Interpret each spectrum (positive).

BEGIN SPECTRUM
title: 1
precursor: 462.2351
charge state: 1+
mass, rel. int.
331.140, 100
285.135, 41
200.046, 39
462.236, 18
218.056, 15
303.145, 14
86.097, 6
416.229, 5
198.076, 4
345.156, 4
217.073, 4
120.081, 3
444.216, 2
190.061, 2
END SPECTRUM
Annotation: Low-mass fragments fit 86.097 C5H12N+. Retention 270 s.

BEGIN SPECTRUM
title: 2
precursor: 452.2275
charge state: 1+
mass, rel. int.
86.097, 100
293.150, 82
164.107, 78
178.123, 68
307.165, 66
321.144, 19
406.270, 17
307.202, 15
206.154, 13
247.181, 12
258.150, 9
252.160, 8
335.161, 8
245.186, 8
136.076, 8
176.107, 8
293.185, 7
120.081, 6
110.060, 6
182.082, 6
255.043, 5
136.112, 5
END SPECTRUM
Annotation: Low-mass fragments fit 164.107 C10H14NO+, 136.076 C8H10NO+, 120.081 C8H10N+, 110.060 C6H8NO+, 86.097 C5H12N+. Commonly read as 86.097 (leucine or isoleucine immonium), though other structures fit. Retention 278 s.

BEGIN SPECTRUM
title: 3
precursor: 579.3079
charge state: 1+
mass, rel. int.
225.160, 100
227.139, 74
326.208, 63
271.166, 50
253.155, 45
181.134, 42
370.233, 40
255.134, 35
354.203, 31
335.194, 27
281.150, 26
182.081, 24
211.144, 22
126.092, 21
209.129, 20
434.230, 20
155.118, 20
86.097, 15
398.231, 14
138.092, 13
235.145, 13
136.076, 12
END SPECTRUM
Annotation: Low-mass fragments fit 155.118 C8H15N2O+, 138.092 C8H12NO+, 136.076 C8H10NO+, 126.092 C7H12NO+, 86.097 C5H12N+. Retention 283 s.

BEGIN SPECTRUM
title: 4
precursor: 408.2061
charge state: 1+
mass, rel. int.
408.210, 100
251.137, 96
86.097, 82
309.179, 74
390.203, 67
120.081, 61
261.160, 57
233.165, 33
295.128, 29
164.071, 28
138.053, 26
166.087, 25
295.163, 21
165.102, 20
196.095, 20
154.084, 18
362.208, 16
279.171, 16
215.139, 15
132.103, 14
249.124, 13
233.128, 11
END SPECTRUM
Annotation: Low-mass fragments fit 132.103 C6H14NO2+, 120.081 C8H10N+, 86.097 C5H12N+. Commonly read as 120.081 (phenylalanine immonium), 86.097 (leucine or isoleucine immonium), though other structures fit. Retention 284 s.

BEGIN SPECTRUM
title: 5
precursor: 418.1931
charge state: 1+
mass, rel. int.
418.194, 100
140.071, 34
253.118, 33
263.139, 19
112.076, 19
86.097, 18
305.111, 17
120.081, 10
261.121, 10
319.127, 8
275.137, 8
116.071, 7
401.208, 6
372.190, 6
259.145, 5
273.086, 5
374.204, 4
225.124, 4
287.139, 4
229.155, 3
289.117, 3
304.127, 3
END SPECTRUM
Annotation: Precursor loses CO2 to 374.204. Low-mass fragments fit 140.071 C7H10NO2+, 120.081 C8H10N+, 116.071 C5H10NO2+, 112.076 C6H10NO+, 86.097 C5H12N+. Commonly read as 120.081 (phenylalanine immonium), 86.097 (leucine or isoleucine immonium), though other structures fit. Retention 294 s.

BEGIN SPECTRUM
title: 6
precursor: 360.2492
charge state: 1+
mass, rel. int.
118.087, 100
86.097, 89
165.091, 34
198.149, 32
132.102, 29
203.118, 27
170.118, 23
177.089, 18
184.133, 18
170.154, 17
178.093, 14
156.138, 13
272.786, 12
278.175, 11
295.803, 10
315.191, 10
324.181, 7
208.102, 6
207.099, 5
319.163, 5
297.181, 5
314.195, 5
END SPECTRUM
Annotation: Low-mass fragments fit 170.154 C10H20NO+, 170.118 C9H16NO2+, 156.138 C9H18NO+, 132.102 C6H14NO2+, 118.087 C5H12NO2+, 86.097 C5H12N+. Commonly read as 86.097 (leucine or isoleucine immonium), though other structures fit. Ranked ion formulas (unconfirmed): C17H34N3O5+ (score 0.24, explains 67%). Retention 303 s.

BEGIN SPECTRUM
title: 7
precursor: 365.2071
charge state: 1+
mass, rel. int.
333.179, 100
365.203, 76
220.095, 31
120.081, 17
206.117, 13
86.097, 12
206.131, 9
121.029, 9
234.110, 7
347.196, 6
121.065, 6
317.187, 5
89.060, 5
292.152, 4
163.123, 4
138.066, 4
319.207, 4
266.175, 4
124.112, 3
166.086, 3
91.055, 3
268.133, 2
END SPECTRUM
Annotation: Low-mass fragments fit 121.065 C8H9O+, 120.081 C8H10N+, 86.097 C5H12N+. Commonly read as 120.081 (phenylalanine immonium), though other structures fit. Retention 305 s.

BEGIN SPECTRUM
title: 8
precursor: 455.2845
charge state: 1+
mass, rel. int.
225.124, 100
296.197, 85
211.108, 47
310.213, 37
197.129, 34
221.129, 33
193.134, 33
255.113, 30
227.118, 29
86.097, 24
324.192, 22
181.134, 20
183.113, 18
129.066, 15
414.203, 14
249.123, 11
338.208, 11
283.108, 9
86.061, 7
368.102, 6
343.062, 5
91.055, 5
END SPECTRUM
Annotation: Low-mass fragments fit 129.066 C5H9N2O2+, 86.097 C5H12N+, 86.061 C4H8NO+. Commonly read as 86.097 (leucine or isoleucine immonium), though other structures fit. Retention 305 s.

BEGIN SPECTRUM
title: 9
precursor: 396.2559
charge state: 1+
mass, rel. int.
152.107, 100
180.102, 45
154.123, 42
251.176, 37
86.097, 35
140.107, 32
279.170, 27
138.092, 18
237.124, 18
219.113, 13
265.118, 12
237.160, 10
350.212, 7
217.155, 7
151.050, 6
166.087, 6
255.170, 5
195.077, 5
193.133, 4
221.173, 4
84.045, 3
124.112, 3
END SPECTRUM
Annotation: Ion formula probably C25H34NO3+. Retention 307 s.
Fragment ions: 350.212 = C23H28NO2+ loss of C2H6O; 180.102 = C10H14NO2+; 166.087 = C9H12NO2+; 154.123 = C9H16NO+; 152.107 = C9H14NO+; 140.107 = C8H14NO+; 138.092 = C8H12NO+; 86.097 = C5H12N+

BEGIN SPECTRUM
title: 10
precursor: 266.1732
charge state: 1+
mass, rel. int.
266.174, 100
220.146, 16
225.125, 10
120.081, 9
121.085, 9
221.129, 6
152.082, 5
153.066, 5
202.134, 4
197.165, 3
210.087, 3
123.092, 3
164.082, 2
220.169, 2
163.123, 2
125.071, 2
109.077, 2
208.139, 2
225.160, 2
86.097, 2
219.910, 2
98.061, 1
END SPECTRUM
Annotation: Precursor loses CH2O2 to 220.169. Low-mass fragments fit 98.061 C5H8NO+, 86.097 C5H12N+. Retention 311 s.

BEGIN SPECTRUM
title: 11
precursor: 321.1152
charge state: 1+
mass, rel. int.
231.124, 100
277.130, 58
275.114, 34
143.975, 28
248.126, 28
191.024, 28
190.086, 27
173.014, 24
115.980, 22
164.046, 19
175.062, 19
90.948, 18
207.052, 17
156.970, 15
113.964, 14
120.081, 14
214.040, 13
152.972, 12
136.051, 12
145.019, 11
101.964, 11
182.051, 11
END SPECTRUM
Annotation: Likely iron adduct ion: FeC16H25O3+. Retention 314 s.

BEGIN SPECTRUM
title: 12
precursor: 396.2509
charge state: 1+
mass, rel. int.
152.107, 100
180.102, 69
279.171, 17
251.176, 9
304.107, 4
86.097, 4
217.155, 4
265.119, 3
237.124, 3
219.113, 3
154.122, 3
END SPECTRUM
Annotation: Low-mass fragments fit 152.107 C9H14NO+. Ranked ion formulas (unconfirmed): C20H34N3O5+ (score 0.10, explains 83%). Retention 315 s.

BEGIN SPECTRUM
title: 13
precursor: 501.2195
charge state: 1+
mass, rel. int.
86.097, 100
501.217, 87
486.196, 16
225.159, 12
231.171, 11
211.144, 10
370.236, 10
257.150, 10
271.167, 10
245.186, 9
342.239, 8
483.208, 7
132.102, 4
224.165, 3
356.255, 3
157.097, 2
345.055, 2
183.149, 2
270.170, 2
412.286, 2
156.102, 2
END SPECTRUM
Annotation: Low-mass fragments fit 86.097 C5H12N+. Commonly read as 86.097 (leucine or isoleucine immonium), though other structures fit. Ranked ion formulas (unconfirmed): C21H33N4O10+ (score 0.32, explains 89%). Retention 324 s.

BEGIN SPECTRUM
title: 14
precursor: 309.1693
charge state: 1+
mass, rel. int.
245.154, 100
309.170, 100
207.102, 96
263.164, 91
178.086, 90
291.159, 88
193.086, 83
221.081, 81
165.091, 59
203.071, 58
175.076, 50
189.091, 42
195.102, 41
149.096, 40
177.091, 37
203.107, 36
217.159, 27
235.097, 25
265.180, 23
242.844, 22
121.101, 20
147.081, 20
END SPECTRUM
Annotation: C17H25O5+; most likely C17H24O5 as [M+H]+. No structure assigned. Retention 329 s.
Possible structures for C17H24O5 [M+H]+ (probability): 31% Cytosporin A, CCCCCC1=C(C=O)C2OC(C)(C)C(O)CC23OC3C1=O; 69% none of these
Fragment ions: 309.170 = precursor; 291.159 = C17H23O4+ loss of H2O; 265.180 = C16H25O3+ loss of CO2; 263.164 = C16H23O3+ loss of CH2O2; 245.154 = C16H21O2+ loss of CH2O2 + H2O; 235.097 = C13H15O4+ loss of C4H10O; 221.081 = C12H13O4+ loss of C5H12O; 217.159 = C15H21O+ loss of C2H4O4; 207.102 = C12H15O3+; 203.107 = C13H15O2+; 195.102 = C11H15O3+; 193.086 = C11H13O3+; 189.091 = C12H13O2+; 177.091 = C11H13O2+; 175.076 = C11H11O2+; 165.091 = C10H13O2+; 149.096 = C10H13O+; 147.081 = C10H11O+; 121.101 = C9H13+

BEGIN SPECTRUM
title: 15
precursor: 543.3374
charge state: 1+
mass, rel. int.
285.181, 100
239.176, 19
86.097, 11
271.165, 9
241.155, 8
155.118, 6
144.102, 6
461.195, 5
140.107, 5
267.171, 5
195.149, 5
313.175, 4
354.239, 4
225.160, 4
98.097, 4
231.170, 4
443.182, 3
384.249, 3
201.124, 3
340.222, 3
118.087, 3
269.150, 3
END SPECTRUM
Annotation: Low-mass fragments fit 155.118 C8H15N2O+, 144.102 C7H14NO2+, 140.107 C8H14NO+, 86.097 C5H12N+. Retention 335 s.

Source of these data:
Mass spectrometer: Q Exactive
Sample: run type: medium control; medium: iron-supplemented medium; extract: PPL SPE, acidified to pH 2; method: native ESI with post-column iron addition
Project: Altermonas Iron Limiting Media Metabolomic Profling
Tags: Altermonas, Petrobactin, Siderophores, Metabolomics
